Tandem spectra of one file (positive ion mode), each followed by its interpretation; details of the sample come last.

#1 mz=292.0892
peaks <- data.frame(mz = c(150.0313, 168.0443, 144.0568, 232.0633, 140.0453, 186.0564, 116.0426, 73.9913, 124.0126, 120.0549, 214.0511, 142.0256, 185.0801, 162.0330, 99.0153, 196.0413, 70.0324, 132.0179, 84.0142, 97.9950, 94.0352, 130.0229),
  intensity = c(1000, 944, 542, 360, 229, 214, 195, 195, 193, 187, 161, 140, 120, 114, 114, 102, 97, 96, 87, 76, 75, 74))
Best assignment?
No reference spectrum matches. Formula: undetermined. Fragments with one fitting formula: 140.0453 C5H6N3O2+, 120.0549 C6H6N3+. Retention time: 96 s.

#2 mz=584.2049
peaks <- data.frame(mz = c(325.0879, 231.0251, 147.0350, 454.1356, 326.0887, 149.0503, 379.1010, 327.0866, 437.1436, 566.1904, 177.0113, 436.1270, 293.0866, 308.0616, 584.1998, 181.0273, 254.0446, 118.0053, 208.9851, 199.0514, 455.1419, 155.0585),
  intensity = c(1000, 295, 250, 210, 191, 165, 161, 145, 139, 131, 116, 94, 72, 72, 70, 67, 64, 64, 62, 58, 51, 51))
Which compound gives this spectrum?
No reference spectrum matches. Candidate ion formulas, none certain: C27H35N3NaO8S+ (score 0.13, explains 100%). Retention time: 98 s.

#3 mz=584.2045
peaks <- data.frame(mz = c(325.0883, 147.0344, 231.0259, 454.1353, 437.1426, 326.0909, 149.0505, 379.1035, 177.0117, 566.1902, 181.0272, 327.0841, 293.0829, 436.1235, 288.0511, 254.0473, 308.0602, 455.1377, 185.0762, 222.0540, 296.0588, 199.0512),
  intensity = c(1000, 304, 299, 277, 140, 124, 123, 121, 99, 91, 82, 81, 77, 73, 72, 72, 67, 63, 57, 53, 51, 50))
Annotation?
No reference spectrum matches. Candidate ion formulas, none certain: C27H35N3NaO8S+ (score 0.11, explains 100%). Retention time: 99 s.

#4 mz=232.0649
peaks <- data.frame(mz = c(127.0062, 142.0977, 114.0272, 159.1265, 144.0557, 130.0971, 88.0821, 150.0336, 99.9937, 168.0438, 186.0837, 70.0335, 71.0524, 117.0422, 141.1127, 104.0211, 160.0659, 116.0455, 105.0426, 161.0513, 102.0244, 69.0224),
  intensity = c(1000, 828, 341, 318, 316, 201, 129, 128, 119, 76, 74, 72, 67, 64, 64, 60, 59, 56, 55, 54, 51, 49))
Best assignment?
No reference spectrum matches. Formula: undetermined. Retention time: 100 s.

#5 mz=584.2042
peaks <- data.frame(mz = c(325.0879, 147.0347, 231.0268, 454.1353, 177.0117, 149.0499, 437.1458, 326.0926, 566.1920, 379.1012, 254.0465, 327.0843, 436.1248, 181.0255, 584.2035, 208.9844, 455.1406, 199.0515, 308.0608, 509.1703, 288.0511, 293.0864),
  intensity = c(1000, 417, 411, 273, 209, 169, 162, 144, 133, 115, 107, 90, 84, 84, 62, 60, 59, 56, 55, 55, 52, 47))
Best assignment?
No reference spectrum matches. Candidate ion formulas, none certain: C27H35N3NaO8S+ (score 0.09, explains 100%). Losses from the precursor: H2O to 566.1920. Retention time: 104 s.

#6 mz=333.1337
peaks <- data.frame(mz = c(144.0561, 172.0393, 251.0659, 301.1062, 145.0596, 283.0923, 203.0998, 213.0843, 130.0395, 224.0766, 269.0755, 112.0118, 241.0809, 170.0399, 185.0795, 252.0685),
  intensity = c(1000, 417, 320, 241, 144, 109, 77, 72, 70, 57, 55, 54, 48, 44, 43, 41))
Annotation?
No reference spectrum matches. Formula: undetermined. Losses from the precursor: CH4O to 301.1062. Fragments with one fitting formula: 130.0395 C7H4N3+. Retention time: 106 s.

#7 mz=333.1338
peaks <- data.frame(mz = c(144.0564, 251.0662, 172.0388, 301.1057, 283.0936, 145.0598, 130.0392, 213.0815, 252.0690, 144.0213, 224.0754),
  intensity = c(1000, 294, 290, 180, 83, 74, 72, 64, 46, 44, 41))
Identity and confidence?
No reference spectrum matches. Formula: undetermined. Losses from the precursor: CH4O to 301.1057. Fragments with one fitting formula: 130.0392 C7H4N3+. Retention time: 110 s.

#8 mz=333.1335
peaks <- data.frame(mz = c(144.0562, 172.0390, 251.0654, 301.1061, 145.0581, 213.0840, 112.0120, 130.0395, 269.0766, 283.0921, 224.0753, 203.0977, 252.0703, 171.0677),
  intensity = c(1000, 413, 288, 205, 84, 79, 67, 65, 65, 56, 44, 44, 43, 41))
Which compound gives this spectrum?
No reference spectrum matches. Formula: undetermined. Losses from the precursor: CH4O to 301.1061. Fragments with one fitting formula: 130.0395 C7H4N3+. Retention time: 112 s.

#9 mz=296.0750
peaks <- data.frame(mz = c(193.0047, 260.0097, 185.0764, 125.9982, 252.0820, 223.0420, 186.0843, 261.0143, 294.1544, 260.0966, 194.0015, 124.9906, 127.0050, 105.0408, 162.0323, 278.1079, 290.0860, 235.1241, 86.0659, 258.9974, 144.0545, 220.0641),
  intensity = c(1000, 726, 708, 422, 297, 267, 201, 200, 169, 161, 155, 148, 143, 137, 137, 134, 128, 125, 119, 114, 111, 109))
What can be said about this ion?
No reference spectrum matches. Formula: undetermined. Losses from the precursor: HCl to 260.0966. Retention time: 112 s.

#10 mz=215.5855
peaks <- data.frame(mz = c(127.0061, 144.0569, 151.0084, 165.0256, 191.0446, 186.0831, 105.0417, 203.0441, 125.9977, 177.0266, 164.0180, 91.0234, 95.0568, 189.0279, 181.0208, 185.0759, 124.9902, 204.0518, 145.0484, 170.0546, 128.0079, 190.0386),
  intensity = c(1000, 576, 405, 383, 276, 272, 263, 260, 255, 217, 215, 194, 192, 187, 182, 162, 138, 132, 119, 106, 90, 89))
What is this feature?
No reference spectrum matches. Formula: undetermined. Retention time: 113 s.

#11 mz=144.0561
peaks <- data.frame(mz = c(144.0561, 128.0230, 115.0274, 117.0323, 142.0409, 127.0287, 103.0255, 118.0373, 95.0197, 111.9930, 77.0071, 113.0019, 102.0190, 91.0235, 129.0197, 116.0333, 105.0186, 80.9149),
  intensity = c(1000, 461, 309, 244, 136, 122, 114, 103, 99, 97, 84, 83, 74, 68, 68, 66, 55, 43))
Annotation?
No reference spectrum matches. Formula: undetermined. Losses from the precursor: NH3 to 127.0287. Retention time: 120 s.

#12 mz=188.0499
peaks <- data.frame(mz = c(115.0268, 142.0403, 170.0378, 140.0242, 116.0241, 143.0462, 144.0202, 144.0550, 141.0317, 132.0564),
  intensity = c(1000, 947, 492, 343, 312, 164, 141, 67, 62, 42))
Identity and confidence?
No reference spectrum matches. Formula: undetermined. Losses from the precursor: H2O to 170.0378. Retention time: 127 s.

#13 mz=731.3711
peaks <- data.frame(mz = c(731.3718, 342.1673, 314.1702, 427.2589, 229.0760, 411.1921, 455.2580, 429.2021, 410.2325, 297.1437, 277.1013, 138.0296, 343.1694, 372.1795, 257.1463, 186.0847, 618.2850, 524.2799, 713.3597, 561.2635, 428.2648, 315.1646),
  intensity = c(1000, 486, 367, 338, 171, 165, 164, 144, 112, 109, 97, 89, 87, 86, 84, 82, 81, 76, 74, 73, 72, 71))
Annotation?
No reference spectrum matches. Formula: undetermined. Losses from the precursor: H2O to 713.3597. Fragments with one fitting formula: 138.0296 C5H4N3O2+. Retention time: 138 s.

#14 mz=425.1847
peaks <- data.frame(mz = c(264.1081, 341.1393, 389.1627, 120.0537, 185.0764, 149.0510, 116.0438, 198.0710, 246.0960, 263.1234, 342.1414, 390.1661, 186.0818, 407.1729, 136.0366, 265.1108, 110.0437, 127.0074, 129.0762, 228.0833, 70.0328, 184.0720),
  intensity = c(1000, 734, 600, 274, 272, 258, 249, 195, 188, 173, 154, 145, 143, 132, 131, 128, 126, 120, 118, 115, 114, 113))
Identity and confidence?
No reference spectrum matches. Formula: undetermined. Losses from the precursor: H2O to 407.1729, 2 H2O to 389.1627. Retention time: 145 s.

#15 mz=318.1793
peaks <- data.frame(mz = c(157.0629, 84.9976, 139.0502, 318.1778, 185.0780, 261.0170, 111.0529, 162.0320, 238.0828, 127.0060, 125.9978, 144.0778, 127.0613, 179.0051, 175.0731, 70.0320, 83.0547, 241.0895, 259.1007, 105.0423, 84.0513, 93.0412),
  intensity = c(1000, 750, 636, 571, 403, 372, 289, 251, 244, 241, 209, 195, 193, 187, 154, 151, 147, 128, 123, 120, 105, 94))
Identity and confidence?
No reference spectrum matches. Formula: undetermined. Fragments with one fitting formula: 139.0502 C6H7N2O2+. Retention time: 146 s.

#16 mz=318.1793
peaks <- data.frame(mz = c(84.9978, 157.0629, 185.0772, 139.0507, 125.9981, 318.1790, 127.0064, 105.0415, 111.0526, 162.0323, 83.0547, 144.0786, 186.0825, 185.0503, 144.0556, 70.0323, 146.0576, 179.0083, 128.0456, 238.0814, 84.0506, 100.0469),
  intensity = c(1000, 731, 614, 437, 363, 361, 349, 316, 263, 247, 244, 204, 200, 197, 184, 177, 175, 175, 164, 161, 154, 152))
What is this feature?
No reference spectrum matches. Formula: undetermined. Fragments with one fitting formula: 144.0556 C8H6N3+. Retention time: 148 s.

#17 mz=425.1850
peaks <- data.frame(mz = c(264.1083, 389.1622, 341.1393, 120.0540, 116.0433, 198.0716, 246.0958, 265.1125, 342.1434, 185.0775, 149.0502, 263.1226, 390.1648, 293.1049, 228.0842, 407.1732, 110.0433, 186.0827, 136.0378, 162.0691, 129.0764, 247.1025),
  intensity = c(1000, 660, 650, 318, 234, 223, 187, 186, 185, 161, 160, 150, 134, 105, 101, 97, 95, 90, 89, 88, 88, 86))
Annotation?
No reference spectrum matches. Formula: undetermined. Losses from the precursor: 2 H2O to 389.1622. Retention time: 148 s.

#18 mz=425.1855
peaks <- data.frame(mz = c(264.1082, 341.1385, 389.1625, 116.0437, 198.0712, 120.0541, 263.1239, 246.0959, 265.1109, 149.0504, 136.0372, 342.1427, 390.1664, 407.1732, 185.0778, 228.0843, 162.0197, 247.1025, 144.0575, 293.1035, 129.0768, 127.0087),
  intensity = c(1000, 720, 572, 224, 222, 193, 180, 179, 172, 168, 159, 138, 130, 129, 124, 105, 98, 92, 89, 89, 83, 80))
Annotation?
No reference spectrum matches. Formula: undetermined. Losses from the precursor: H2O to 407.1732, 2 H2O to 389.1625. Retention time: 150 s.

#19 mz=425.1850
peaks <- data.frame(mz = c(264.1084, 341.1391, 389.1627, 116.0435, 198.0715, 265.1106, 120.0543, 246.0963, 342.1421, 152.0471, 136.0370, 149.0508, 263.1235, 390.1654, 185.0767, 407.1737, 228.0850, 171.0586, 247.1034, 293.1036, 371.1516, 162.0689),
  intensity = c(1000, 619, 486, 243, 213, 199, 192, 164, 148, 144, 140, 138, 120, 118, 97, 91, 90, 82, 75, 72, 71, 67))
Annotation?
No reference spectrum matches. Formula: undetermined. Losses from the precursor: 2 H2O to 389.1627. Retention time: 151 s.

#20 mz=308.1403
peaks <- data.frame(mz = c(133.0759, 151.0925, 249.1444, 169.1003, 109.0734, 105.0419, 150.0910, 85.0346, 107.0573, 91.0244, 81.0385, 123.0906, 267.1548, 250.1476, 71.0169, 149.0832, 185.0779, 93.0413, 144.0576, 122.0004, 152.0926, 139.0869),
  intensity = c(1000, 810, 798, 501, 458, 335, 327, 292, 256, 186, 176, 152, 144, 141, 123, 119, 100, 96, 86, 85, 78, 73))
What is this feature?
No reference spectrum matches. Formula: undetermined. Fragments with one fitting formula: 169.1003 C13H13+, 139.0869 C7H11N2O+, 133.0759 C8H9N2+. Retention time: 153 s.

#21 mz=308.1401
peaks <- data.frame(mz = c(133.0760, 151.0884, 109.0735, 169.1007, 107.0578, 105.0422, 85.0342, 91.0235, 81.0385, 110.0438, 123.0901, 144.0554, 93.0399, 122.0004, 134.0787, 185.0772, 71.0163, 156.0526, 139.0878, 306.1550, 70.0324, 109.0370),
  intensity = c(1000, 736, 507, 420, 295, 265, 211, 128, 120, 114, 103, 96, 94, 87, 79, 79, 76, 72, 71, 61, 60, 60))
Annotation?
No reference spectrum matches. Formula: undetermined. Fragments with one fitting formula: 169.1007 C13H13+, 144.0554 C8H6N3+, 133.0760 C8H9N2+. Retention time: 155 s.

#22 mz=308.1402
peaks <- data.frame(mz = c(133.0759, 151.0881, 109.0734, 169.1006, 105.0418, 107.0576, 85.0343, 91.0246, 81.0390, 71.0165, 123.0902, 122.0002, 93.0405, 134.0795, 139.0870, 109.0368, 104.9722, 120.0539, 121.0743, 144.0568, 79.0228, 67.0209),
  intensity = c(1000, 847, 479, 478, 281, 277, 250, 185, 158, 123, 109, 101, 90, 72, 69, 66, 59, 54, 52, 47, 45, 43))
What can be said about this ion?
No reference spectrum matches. Formula: undetermined. Fragments with one fitting formula: 169.1006 C13H13+, 139.0870 C7H11N2O+, 133.0759 C8H9N2+. Retention time: 156 s.

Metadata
Source given for the study: Several mushrooms species
Instrument: impact HD
Study design: Wild mushroom fruiting bodies collected at a regional mushroom festival were profiled by untargeted LC-MS/MS to catalogue their metabolites. Samples are many different species with no treatment groups; blanks and QC runs are included.
Run details: setting: wild collected, mushroom festival, rural; material: mushroom fruiting body tissue; extract: methanol
Data set: Mount Pisgah Mushrooms 2019 Samples
Tags: Mushrooms, Mount Pisgah
